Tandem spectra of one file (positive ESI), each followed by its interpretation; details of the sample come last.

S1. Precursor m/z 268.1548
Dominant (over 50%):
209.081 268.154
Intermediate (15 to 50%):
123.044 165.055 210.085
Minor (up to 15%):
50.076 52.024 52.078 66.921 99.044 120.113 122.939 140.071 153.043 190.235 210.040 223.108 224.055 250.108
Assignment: Ion formula probably C14H22NO4+. Another ion of the same compound would help confirm this. Confidence 0.57. Eluted at 0.8 min.
Annotated peaks: 99.044 = C5H7O2+; 123.044 = C7H7O2+; 140.071 = C7H10NO2+; 153.043 = C7H7NO3+•; 165.055 = C9H9O3+; 209.081 = C11H13O4+ loss of C3H9N; 268.154 = C14H22NO4+ (precursor)

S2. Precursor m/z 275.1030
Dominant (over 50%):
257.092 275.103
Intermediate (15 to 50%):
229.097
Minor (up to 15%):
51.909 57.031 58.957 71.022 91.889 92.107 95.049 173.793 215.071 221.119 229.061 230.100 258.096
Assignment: C14H15N2O4+; most likely C14H14N2O4 as [M+H]+. No structure assigned. Confidence 0.85. Eluted at 2.7 min.
Annotated peaks: 95.049 = C6H7O+; 215.071 = C13H11O3+ loss of CH4N2O; 229.061 = C12H9N2O3+ loss of C2H6O; 229.097 = C13H13N2O2+ loss of CH2O2; 257.092 = C14H13N2O3+ loss of H2O; 275.103 = C14H15N2O4+ (precursor)

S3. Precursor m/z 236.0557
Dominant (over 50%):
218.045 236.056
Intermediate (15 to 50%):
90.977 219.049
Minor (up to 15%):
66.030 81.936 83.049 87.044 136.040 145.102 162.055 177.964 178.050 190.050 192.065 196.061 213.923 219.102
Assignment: C11H10NO5+; most likely C11H9NO5 as [M+H]+. No structure assigned. Confidence 0.81. Eluted at 2.2 min.
Annotated peaks: 83.049 = C5H7O+; 136.040 = C7H6NO2+; 162.055 = C9H8NO2+ loss of C2H2O3; 178.050 = C9H8NO3+ loss of C2H2O2; 190.050 = C10H8NO3+ loss of CH2O2; 192.065 = C10H10NO3+ loss of CO2; 218.045 = C11H8NO4+ loss of H2O; 236.056 = C11H10NO5+ (precursor)
Possible structures (probability): 2-(2,5-dioxopyrrolidin-1-yl)-5-hydroxybenzoic acid, O=C(O)c1cc(O)ccc1N1C(=O)CCC1=O as [M+H]+ 0.07; 5-(3-carboxypropanoylamino)-2-hydroxybenzoic acid, O=C(O)CCC(=O)Nc1ccc(O)c(C(=O)O)c1 as [M+H-H2O]+ 0.05; 5-(2,5-dioxopyrrolidin-1-yl)-2-hydroxybenzoic acid, O=C(O)c1cc(N2C(=O)CCC2=O)ccc1O as [M+H]+ (in silico) 0.04; none of these 0.84

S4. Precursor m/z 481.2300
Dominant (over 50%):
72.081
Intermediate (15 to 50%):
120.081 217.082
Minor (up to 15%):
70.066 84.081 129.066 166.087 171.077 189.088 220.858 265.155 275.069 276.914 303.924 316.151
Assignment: C22H33N4O8+; most likely C22H32N4O8 as [M+H]+. No structure assigned. Class: Polypeptides. A better scan would help confirm this. Confidence 0.92. Eluted at 2.6 min.
Annotated peaks: 70.066 = C4H8N+; 72.081 = C4H10N+; 84.081 = C5H10N+; 120.081 = C8H10N+; 129.066 = C5H9N2O2+; 166.087 = C9H12NO2+; 171.077 = C7H11N2O3+; 189.088 = C7H13N2O4+; 217.082 = C8H13N2O5+; 265.155 = C14H21N2O3+; 316.151 = C13H22N3O6+

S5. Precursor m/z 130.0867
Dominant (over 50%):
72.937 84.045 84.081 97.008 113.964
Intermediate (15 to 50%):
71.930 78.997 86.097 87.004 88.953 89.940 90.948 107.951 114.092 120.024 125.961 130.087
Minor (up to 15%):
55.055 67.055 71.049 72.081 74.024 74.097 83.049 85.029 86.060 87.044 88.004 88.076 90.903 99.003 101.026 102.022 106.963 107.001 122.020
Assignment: C6H12NO2+; most likely C6H11NO2 as [M+H]+. No structure assigned. Some main peaks are unassigned, so the spectrum may be mixed. Eluted at 1.1 min.

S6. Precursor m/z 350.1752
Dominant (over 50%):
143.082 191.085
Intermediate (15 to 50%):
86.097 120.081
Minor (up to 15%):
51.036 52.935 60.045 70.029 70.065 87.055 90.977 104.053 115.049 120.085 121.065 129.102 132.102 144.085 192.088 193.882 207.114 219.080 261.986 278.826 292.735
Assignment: C14H28N3O5S+; most likely C14H27N3O5S as [M+H]+. No structure assigned. Class: Carboxylic acids and derivatives. Confidence 0.97. Eluted at 2.3 min.
Annotated peaks: 60.045 = C2H6NO+; 70.065 = C4H8N+; 86.097 = C5H12N+; 87.055 = C3H7N2O+; 104.053 = C4H10NS+; 120.081 = C8H10N+; 121.065 = C8H9O+; 132.102 = C6H14NO2+; 143.082 = C6H11N2O2+; 191.085 = C7H15N2O2S+; 207.114 = C11H15N2O2+; 219.080 = C8H15N2O3S+
Possible structures for C14H27N3O5S [M+H]+ (probability): Ser-Met-Leu, CSCCC(NC(=O)C(N)CO)C(=O)NC(CC(C)C)C(=O)O 0.20; Ser-Met-Ile, CCC(C)C(NC(=O)C(CCSC)NC(=O)C(N)CO)C(=O)O 0.10; none of these 0.70

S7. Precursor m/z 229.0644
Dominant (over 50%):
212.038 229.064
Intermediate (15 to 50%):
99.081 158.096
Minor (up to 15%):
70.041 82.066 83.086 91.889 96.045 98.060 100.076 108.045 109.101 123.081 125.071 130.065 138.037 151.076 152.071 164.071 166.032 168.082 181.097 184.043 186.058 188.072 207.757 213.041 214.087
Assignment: Ion formula probably C9H13N2O3S+. Confidence 0.83. Eluted at 2.1 min.
Annotated peaks: 82.066 = C5H8N+; 83.086 = C6H11+; 96.045 = C5H6NO+; 98.060 = C5H8NO+; 99.081 = C6H11O+; 100.076 = C5H10NO+; 108.045 = C6H6NO+; 109.101 = C8H13+; 123.081 = C8H11O+; 125.071 = C6H9N2O+; 130.065 = C9H8N+ loss of H5NO3S; 138.037 = C7H8NS+ loss of C2H5NO3; 151.076 = C9H11O2+ loss of H2N2OS; 152.071 = C8H10NO2+ loss of CH3NOS; 164.071 = C9H10NO2+ loss of H3NOS; 166.032 = C8H8NOS+ loss of CH5NO2; 181.097 = C9H13N2O2+ loss of OS; 184.043 = C8H10NO2S+ loss of CH3NO; 186.058 = C8H12NO2S+ loss of HNCO; 212.038 = C9H10NO3S+ loss of NH3; 229.064 = C9H13N2O3S+ (precursor)

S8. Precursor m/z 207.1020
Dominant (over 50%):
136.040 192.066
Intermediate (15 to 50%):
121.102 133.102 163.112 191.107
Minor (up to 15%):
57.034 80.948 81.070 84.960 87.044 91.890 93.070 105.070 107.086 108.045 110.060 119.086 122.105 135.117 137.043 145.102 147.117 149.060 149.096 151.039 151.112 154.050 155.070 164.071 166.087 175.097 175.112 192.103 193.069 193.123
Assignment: Ion formula probably C12H15O3+. Some main peaks are unassigned, so the spectrum may be mixed. Eluted at 2.6 min.

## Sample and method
Organism or sample type: Homo sapiens
Acquired on: Q Exactive
Preparation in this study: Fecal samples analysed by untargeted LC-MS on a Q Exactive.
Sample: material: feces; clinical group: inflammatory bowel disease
Title: IBD Stool Samples Metabolomics
